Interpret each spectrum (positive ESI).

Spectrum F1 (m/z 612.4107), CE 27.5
(55.0551, 445)[C4H7+] (57.0344, 257)[C3H5O+] (67.0551, 833)[C5H7+] (69.0707, 390)[C5H9+] (79.0550, 722)[C6H7+]
(81.0342, 677)[C5H5O+] (81.0706, 1000)[C6H9+] (83.0498, 322)[C5H7O+] (83.0862, 333)[C6H11+] (85.0290, 308)[C4H5O2+]
(91.0547, 942)[C7H7+] (93.0705, 699)[C7H9+] (95.0498, 334)[C6H7O+] (95.0861, 410)[C7H11+] (97.0654, 227)[C6H9O+]
(105.0704, 607)[C8H9+] (107.0497, 167)[C7H7O+] (107.0859, 353)[C8H11+] (117.0704, 224)[C9H9+] (119.0859, 438)[C9H11+]
(121.1015, 314)[C9H13+] (131.0858, 274)[C10H11+] (133.1014, 374)[C10H13+] (135.1172, 174)[C10H15+] (145.1014, 178)[C11H13+]
(147.1169, 335)[C11H15+] (149.0961, 185)[C10H13O+] (157.1012, 169)[C12H13+] (193.1224, 570)[C12H17O2+] (211.1331, 654)[C12H19O3+]
(267.1593, 244)[C15H23O4+] (269.1741, 193) (275.2007, 249)[C18H27O2+] (285.1693, 494)[C15H25O5+] (349.2373, 191)[C21H33O4+]
(479.3007, 500)[C27H43O7+ (loss of C6H15NO2)]
Best ion formula, uncertain: C33H58NO9+.

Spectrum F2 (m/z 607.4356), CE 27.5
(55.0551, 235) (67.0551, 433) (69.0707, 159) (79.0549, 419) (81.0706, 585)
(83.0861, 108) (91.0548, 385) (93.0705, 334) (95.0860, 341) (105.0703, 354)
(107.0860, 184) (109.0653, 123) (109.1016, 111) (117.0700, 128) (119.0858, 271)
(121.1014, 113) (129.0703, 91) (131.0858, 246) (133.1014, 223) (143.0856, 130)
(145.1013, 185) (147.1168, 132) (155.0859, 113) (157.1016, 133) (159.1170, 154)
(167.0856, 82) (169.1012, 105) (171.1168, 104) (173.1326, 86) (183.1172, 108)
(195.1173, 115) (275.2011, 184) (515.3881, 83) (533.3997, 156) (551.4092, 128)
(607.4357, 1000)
Small ions: 173.1326 C13H17+, 171.1168 C13H15+, 169.1012 C13H13+, 159.1170 C12H15+, 157.1016 C12H13+, 155.0859 C12H11+, 147.1168 C11H15+, 145.1013 C11H13+, 143.0856 C11H11+, 133.1014 C10H13+, 131.0858 C10H11+, 129.0703 C10H9+, 121.1014 C9H13+, 119.0858 C9H11+, 117.0700 C9H9+, 109.1016 C8H13+, 109.0653 C7H9O+, 107.0860 C8H11+, 105.0703 C8H9+, 95.0860 C7H11+, 93.0705 C7H9+, 91.0548 C7H7+, 83.0861 C6H11+. Commonly read as 91.0548 (benzyl or tropylium), though other structures fit.

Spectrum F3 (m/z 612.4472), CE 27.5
(55.0552, 304)[C4H7+] (57.0344, 187)[C3H5O+] (67.0551, 952)[C5H7+] (69.0476, 151) (69.0518, 114)
(69.0706, 271)[C5H9+] (79.0549, 624)[C6H7+] (81.0342, 857)[C5H5O+] (81.0706, 866)[C6H9+] (83.0861, 276)[C6H11+]
(91.0547, 563)[C7H7+] (93.0705, 736)[C7H9+] (95.0498, 264)[C6H7O+] (95.0861, 618)[C7H11+] (105.0703, 439)[C8H9+]
(107.0860, 366)[C8H11+] (109.1016, 260)[C8H13+] (119.0858, 387)[C9H11+] (121.1016, 286)[C9H13+] (129.0699, 145)[C10H9+]
(131.0857, 319)[C10H11+] (133.1013, 265)[C10H13+] (135.1170, 212)[C10H15+] (145.1015, 197)[C11H13+] (147.1169, 228)[C11H15+]
(157.1015, 169)[C12H13+] (159.1169, 124)[C12H15+] (161.1326, 116)[C12H17+] (173.1323, 118)[C13H17+] (193.1219, 218)[C12H17O2+]
(261.2208, 182)[C18H29O+] (267.1593, 1000)[C15H23O4+] (335.2581, 644)[C21H35O3+] (336.2618, 128) (527.3744, 426)[C33H51O5+ (loss of CH11NO3)]
(545.3868, 187)
Ion C34H62NO8+, likely [M+NH4]+ of C34H58O8; structure open.

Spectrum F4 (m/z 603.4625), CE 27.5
(55.0188, 89)[C3H3O+] (55.0551, 651)[C4H7+] (57.0708, 222)[C4H9+] (67.0551, 570)[C5H7+] (69.0707, 682)[C5H9+]
(71.0863, 157)[C5H11+] (79.0550, 436)[C6H7+] (81.0706, 1000)[C6H9+] (83.0862, 501)[C6H11+] (91.0548, 364)[C7H7+]
(93.0705, 288)[C7H9+] (95.0497, 121)[C6H7O+] (95.0861, 395)[C7H11+] (97.1018, 318)[C7H13+] (105.0704, 343)[C8H9+]
(107.0860, 215)[C8H11+] (109.0652, 223)[C7H9O+] (109.1016, 165)[C8H13+] (117.0700, 85)[C9H9+] (119.0859, 261)[C9H11+]
(121.1015, 208)[C9H13+] (123.1172, 119)[C9H15+] (131.0858, 133)[C10H11+] (133.1014, 171)[C10H13+] (135.1169, 101)[C10H15+]
(145.1011, 125)[C11H13+] (147.1170, 213)[C11H15+] (159.1173, 90)[C12H15+] (165.1277, 89)[C11H17O+] (237.2216, 160)[C16H29O+]
(275.2007, 485)[C18H27O2+] (291.1958, 130)[C18H27O3+] (293.2109, 180)[C18H29O3+] (311.2579, 182)[C19H35O3+] (349.2375, 200)[C21H33O4+]
(603.4617, 906)[C37H63O6+ (precursor)]
Ion C37H63O6+, likely [M+H-2H2O]+ of C37H66O8; structure open.

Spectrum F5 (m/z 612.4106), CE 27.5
(55.0552, 267)[C4H7+] (57.0345, 157)[C3H5O+] (67.0551, 487)[C5H7+] (69.0707, 219)[C5H9+] (79.0550, 518)[C6H7+]
(81.0342, 515)[C5H5O+] (81.0706, 1000)[C6H9+] (83.0499, 193)[C5H7O+] (83.0862, 330)[C6H11+] (85.0291, 215)[C4H5O2+]
(91.0548, 470)[C7H7+] (93.0705, 372)[C7H9+] (95.0498, 222)[C6H7O+] (95.0861, 275)[C7H11+] (105.0703, 492)[C8H9+]
(107.0495, 137)[C7H7O+] (107.0861, 169)[C8H11+] (109.0653, 227)[C7H9O+] (119.0859, 360)[C9H11+] (121.1016, 172)[C9H13+]
(131.0858, 225)[C10H11+] (133.1014, 191)[C10H13+] (147.1171, 271)[C11H15+] (157.1012, 167)[C12H13+] (175.1120, 178)[C12H15O+]
(193.1227, 436)[C12H17O2+] (211.1330, 497)[C12H19O3+] (267.1594, 237)[C15H23O4+] (275.2009, 574)[C18H27O2+] (285.1697, 969)[C15H25O5+]
(293.2112, 137)[C18H29O3+] (349.2373, 217)[C21H33O4+] (367.2484, 259)[C21H35O5+] (541.3512, 153) (559.3615, 237)
(577.3734, 253)[C33H53O8+ (loss of H2O + NH3)]
Best ion formula, uncertain: C33H58NO9+.

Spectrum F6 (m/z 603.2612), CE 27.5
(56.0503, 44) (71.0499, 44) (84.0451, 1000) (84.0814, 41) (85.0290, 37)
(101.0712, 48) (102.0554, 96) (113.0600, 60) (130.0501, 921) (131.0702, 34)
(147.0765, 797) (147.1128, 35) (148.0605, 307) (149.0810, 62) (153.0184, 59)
Small ions: 149.0810 C6H13O4+, 148.0605 C5H10NO4+, 147.0765 C5H11N2O3+, 130.0501 C5H8NO3+, 113.0600 C6H9O2+, 102.0554 C4H8NO2+.

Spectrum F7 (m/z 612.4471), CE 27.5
(53.0396, 77)[C4H5+] (55.0551, 387)[C4H7+] (57.0344, 217)[C3H5O+] (67.0551, 1000)[C5H7+] (69.0707, 208)[C5H9+]
(79.0550, 711)[C6H7+] (81.0342, 851)[C5H5O+] (81.0706, 746)[C6H9+] (83.0862, 258)[C6H11+] (91.0548, 505)[C7H7+]
(93.0704, 618)[C7H9+] (95.0497, 231)[C6H7O+] (95.0861, 584)[C7H11+] (105.0704, 421)[C8H9+] (107.0859, 401)[C8H11+]
(109.1017, 248)[C8H13+] (119.0861, 321)[C9H11+] (121.1016, 232)[C9H13+] (129.0699, 116)[C10H9+] (131.0859, 248)[C10H11+]
(133.1016, 170)[C10H13+] (135.1170, 158)[C10H15+] (145.1015, 157)[C11H13+] (147.1171, 167)[C11H15+] (149.0962, 126)[C10H13O+]
(157.1013, 118)[C12H13+] (159.1175, 116)[C12H15+] (161.1330, 116)[C12H17+] (175.1120, 89)[C12H15O+] (193.1226, 195)[C12H17O2+]
(261.2220, 113)[C18H29O+] (267.1593, 795)[C15H23O4+] (335.2585, 689)[C21H35O3+] (336.2617, 110) (527.3727, 303)[C33H51O5+ (loss of CH11NO3)]
(545.3823, 158)
Ion C34H62NO8+, likely [M+NH4]+ of C34H58O8; structure open.

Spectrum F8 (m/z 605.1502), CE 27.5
(53.0395, 80)[C4H5+] (55.0188, 70)[C3H3O+] (69.0343, 235)[C4H5O+] (71.0501, 52)[C4H7O+] (79.0550, 68)[C6H7+]
(81.0342, 247)[C5H5O+] (85.0291, 148)[C4H5O2+] (91.0549, 97)[C7H7+] (97.0290, 71)[C5H5O2+] (99.0445, 111)[C5H7O2+]
(105.0704, 572)[C8H9+] (109.0288, 222)[C6H5O2+] (127.0392, 352)[C6H7O3+] (133.0649, 172)[C9H9O+] (163.0392, 99)[C9H7O3+]
(191.0340, 269)[C10H7O4+] (193.0138, 84)[C9H5O5+] (203.0342, 67)[C11H7O4+] (205.0132, 52) (213.0909, 107)[C14H13O2+]
(219.0290, 336)[C11H7O5+] (221.0083, 579) (231.0289, 110)[C12H7O5+] (233.0083, 153) (239.0185, 128)[C10H7O7+]
(247.0240, 258)[C12H7O6+] (259.0240, 133)[C13H7O6+] (275.0188, 496)[C13H7O7+] (277.0346, 126)[C13H9O7+] (293.0290, 69)[C13H9O8+]
(303.0139, 192) (321.0241, 100)[C14H9O9+] (339.0349, 406)[C14H11O10+] (465.0667, 102)[C20H17O13+ (loss of C8H12O2)] (483.0771, 1000)[C20H19O14+ (loss of C8H10O)]
(484.0804, 90)
Best ion formula, uncertain: C28H29O15+.

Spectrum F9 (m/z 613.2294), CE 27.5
(91.0547, 60)[C7H7+] (115.0546, 65)[C9H7+] (117.0702, 89)[C9H9+] (119.0494, 60)[C8H7O+] (121.0650, 31)
(123.0444, 74)[C7H7O2+] (137.0598, 66)[C8H9O2+] (145.0647, 125)[C10H9O+] (147.0441, 120)[C9H7O2+] (148.0477, 34)
(151.0392, 31) (155.0604, 62) (167.0704, 1000)[C9H11O3+] (168.0738, 33) (173.0599, 245)[C11H9O2+]
(181.0496, 315)[C9H9O4+] (205.0858, 50)[C12H13O3+] (233.0807, 68)[C13H13O4+] (235.0962, 52)[C13H15O4+] (357.1335, 44)[C20H21O6+]
(385.1281, 220)[C21H21O7+] (387.1438, 75)[C21H23O7+] (417.1546, 125)[C22H25O8+ (loss of C10H12O4)] (613.2246, 371)[C32H37O12+ (precursor)]
Best ion formula, uncertain: C32H37O12+. Likely class: Furanoid lignans.

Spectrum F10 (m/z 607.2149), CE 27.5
(53.0393, 5)[C4H5+] (70.0806, 8) (70.0842, 8) (91.0548, 8)[C7H7+] (93.0704, 11)[C7H9+]
(103.0548, 11)[C8H7+] (111.8951, 5) (121.0651, 50)[C8H9O+] (123.0440, 7)[C7H7O2+] (147.0445, 5)[C9H7O2+]
(201.9527, 5) (309.0630, 19) (324.0872, 16) (325.0932, 5) (350.0668, 5)
(361.1061, 10)[C20H18NaO5+] (363.1209, 5)[C20H20NaO5+] (365.1025, 9)[C21H17O6+] (377.0991, 17)[C20H18NaO6+] (379.1145, 7)
(380.1237, 15)[C20H21NaO6+•] (381.1306, 5)[C20H22NaO6+] (392.1248, 17) (395.1094, 26) (409.1251, 5)[C21H22NaO7+ (loss of C10H14O4)]
(410.1339, 66)[C21H23NaO7+•] (411.1412, 13)[C21H24NaO7+ (loss of C10H12O4)] (487.1497, 19) (577.2039, 13)[C30H34NaO10+ (loss of CH2O)] (607.2147, 1000)[C31H36NaO11+ (precursor)]
Tentatively buddlenol B, COc1cc(C(O)C(CO)Oc2c(OC)cc(C3Oc4c(OC)cc(C=CCO)cc4C3CO)cc2OC)ccc1O or a related isomer (C31H36O11, [M+Na]+).
Chance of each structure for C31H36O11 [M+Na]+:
buddlenol B, COc1cc(C(O)C(CO)Oc2c(OC)cc(C3Oc4c(OC)cc(C=CCO)cc4C3CO)cc2OC)ccc1O (0.34)
Hedyotol C, COc1cc(C(O)C(CO)Oc2c(OC)cc(C3OCC4C(c5ccc(O)c(OC)c5)OCC34)cc2OC)ccc1O (0.07)
Ficusesquilignan A, COc1cc(C(O)C(CO)Oc2ccc(C3OCC4C(c5cc(OC)c(O)c(OC)c5)OCC34)cc2OC)ccc1O (0.04)
other (0.55)

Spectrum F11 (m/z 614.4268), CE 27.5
(55.0551, 424)[C4H7+] (57.0344, 256)[C3H5O+] (67.0551, 883)[C5H7+] (69.0707, 298)[C5H9+] (70.0660, 212)
(79.0550, 908)[C6H7+] (81.0343, 629)[C5H5O+] (81.0706, 1000)[C6H9+] (83.0498, 323)[C5H7O+] (83.0863, 388)[C6H11+]
(85.0291, 212)[C4H5O2+] (91.0547, 861)[C7H7+] (93.0705, 636)[C7H9+] (95.0497, 453)[C6H7O+] (95.0862, 496)[C7H11+]
(99.0810, 188)[C6H11O+] (105.0703, 367)[C8H9+] (107.0860, 335)[C8H11+] (119.0858, 379)[C9H11+] (129.0703, 200)[C10H9+]
(131.0855, 254)[C10H11+] (133.1017, 265)[C10H13+] (149.0240, 224)[C8H5O3+] (149.0599, 574)[C9H9O2+] (151.1119, 260)[C10H15O+]
(175.1120, 204)[C12H15O+] (193.1228, 563)[C12H17O2+] (211.1330, 694)[C12H19O3+] (267.1598, 276)[C15H23O4+] (269.1753, 208)[C15H25O4+]
(277.2169, 190)[C18H29O2+] (285.1692, 469)[C15H25O5+] (300.2909, 190)[C18H38NO2+] (341.1015, 540) (351.2531, 230)[C21H35O4+]
(479.3006, 832)
Best ion formula, uncertain: C33H60NO9+.

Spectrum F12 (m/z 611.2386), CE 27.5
(53.0395, 37) (73.0476, 37) (91.0540, 142)[C7H7+] (93.0704, 177)[C7H9+] (95.0497, 61)[C6H7O+]
(103.0548, 174)[C8H7+] (107.0494, 46)[C7H7O+] (117.0340, 45)[C8H5O+] (119.0495, 35) (121.0651, 1000)[C8H9O+]
(133.0285, 334)[C8H5O2+] (135.0441, 142)[C8H7O2+] (137.0599, 143)[C8H9O2+] (138.0916, 34) (145.0287, 104)[C9H5O2+]
(149.0596, 231)[C9H9O2+] (150.0677, 554)[C9H10O2+•] (159.0442, 47)[C10H7O2+] (161.0232, 48)[C9H5O3+] (163.0393, 128)[C9H7O3+]
(164.0707, 88)[C9H10NO2+] (165.0551, 40)[C9H9O3+] (177.0549, 192)[C10H9O3+] (178.0502, 44)[C9H8NO3+] (187.0391, 317)[C11H7O3+]
(233.0595, 69)[C16H9O2+] (293.0811, 68)[C18H13O4+] (298.1073, 71)[C17H16NO4+] (311.0916, 421)[C18H15O5+] (314.1387, 190)[C18H20NO4+]
(324.1241, 38) (356.0701, 43) (448.1755, 526)[C26H26NO6+ (loss of C9H9NO2)] (449.1782, 58) (474.1511, 64)
(611.2381, 182)[C35H35N2O8+ (precursor)]
Tentatively COc1cc(C2Oc3ccc(C=CC(=O)NCCc4ccc(O)cc4)cc3OC2C(=O)NCCc2ccc(O)cc2)ccc1O or a related isomer (C35H34N2O8, [M+H]+). Likely class: Benzodioxanes.
Chance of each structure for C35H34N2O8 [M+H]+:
COc1cc(C2Oc3ccc(C=CC(=O)NCCc4ccc(O)cc4)cc3OC2C(=O)NCCc2ccc(O)cc2)ccc1O (0.40)
COc1cc(O)cc(C2Oc3ccc(C=CC(=O)NCCc4ccc(O)cc4)cc3OC2C(=O)NCCc2ccc(O)cc2)c1 (0.16)
other (0.44)

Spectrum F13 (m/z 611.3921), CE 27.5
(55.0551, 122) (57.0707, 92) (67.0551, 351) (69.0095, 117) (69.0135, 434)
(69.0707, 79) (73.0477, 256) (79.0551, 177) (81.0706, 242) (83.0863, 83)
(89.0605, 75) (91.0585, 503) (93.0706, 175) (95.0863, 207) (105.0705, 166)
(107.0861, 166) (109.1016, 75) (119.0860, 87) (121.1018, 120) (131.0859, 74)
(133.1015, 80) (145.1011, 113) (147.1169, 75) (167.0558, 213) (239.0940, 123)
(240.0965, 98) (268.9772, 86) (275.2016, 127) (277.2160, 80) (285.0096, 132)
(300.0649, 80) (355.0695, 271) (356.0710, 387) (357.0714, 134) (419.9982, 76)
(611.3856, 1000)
Small ions: 147.1169 C11H15+, 145.1011 C11H13+, 133.1015 C10H13+, 131.0859 C10H11+, 121.1018 C9H13+, 119.0860 C9H11+, 109.1016 C8H13+, 107.0861 C8H11+, 105.0705 C8H9+.

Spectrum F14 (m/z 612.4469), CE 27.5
(55.0552, 344)[C4H7+] (57.0343, 217)[C3H5O+] (67.0551, 889)[C5H7+] (69.0705, 176)[C5H9+] (79.0550, 720)[C6H7+]
(81.0342, 774)[C5H5O+] (81.0706, 890)[C6H9+] (83.0865, 210)[C6H11+] (91.0546, 496)[C7H7+] (93.0707, 555)[C7H9+]
(95.0496, 185)[C6H7O+] (95.0862, 634)[C7H11+] (105.0704, 508)[C8H9+] (107.0861, 387)[C8H11+] (109.1019, 173)[C8H13+]
(117.0708, 108)[C9H9+] (119.0858, 398)[C9H11+] (121.1017, 264)[C9H13+] (125.0959, 110)[C8H13O+] (129.0697, 122)[C10H9+]
(131.0858, 266)[C10H11+] (133.1015, 227)[C10H13+] (135.1174, 238)[C10H15+] (145.1013, 192)[C11H13+] (147.1169, 140)[C11H15+]
(149.0966, 112)[C10H13O+] (149.1324, 169)[C11H17+] (157.1014, 159)[C12H13+] (159.1171, 120)[C12H15+] (175.1119, 103)[C12H15O+]
(193.1225, 171)[C12H17O2+] (261.2215, 201)[C18H29O+] (267.1592, 949)[C15H23O4+] (335.2583, 1000)[C21H35O3+] (527.3736, 574)[C33H51O5+ (loss of CH11NO3)]
(545.3840, 170)[C33H53O6+ (loss of CH9NO2)]
Ion C34H62NO8+, likely [M+NH4]+ of C34H58O8; structure open.

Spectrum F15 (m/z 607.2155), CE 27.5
(91.0550, 10)[C7H7+] (93.0706, 11)[C7H9+] (95.0501, 5)[C6H7O+] (103.0548, 7)[C8H7+] (121.0652, 41)[C8H9O+]
(123.0445, 14)[C7H7O2+] (147.0446, 8)[C9H7O2+] (151.0392, 7)[C8H7O3+] (153.0186, 8)[C7H5O4+] (163.0396, 8)[C9H7O3+]
(283.0959, 19)[C17H15O4+] (296.0884, 5) (309.0636, 14) (324.0873, 19) (361.1055, 14)[C20H18NaO5+]
(363.1205, 8)[C20H20NaO5+] (365.1011, 11)[C19H18NaO6+] (377.0998, 13)[C20H18NaO6+] (379.1161, 9)[C20H20NaO6+] (380.1230, 13)[C20H21NaO6+•]
(392.1235, 18)[C21H21NaO6+•] (393.1305, 8)[C21H22NaO6+] (395.1113, 34)[C20H20NaO7+] (410.1331, 67)[C21H23NaO7+•] (411.1408, 17)[C21H24NaO7+ (loss of C10H12O4)]
(487.1486, 13) (577.2054, 11)[C30H34NaO10+ (loss of CH2O)] (607.2149, 1000)[C31H36NaO11+ (precursor)]
Tentatively buddlenol B, COc1cc(C(O)C(CO)Oc2c(OC)cc(C3Oc4c(OC)cc(C=CCO)cc4C3CO)cc2OC)ccc1O or a related isomer (C31H36O11, [M+Na]+).
Chance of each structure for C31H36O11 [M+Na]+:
buddlenol B, COc1cc(C(O)C(CO)Oc2c(OC)cc(C3Oc4c(OC)cc(C=CCO)cc4C3CO)cc2OC)ccc1O (0.34)
Hedyotol C, COc1cc(C(O)C(CO)Oc2c(OC)cc(C3OCC4C(c5ccc(O)c(OC)c5)OCC34)cc2OC)ccc1O (0.07)
Ficusesquilignan A, COc1cc(C(O)C(CO)Oc2ccc(C3OCC4C(c5cc(OC)c(O)c(OC)c5)OCC34)cc2OC)ccc1O (0.04)
other (0.55)

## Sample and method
Study organism: Persicaria chinensis
MS platform: Q Exactive
Data set: Reference metabolome of Persicaria chinensis, several tissues, redundant spectra removed
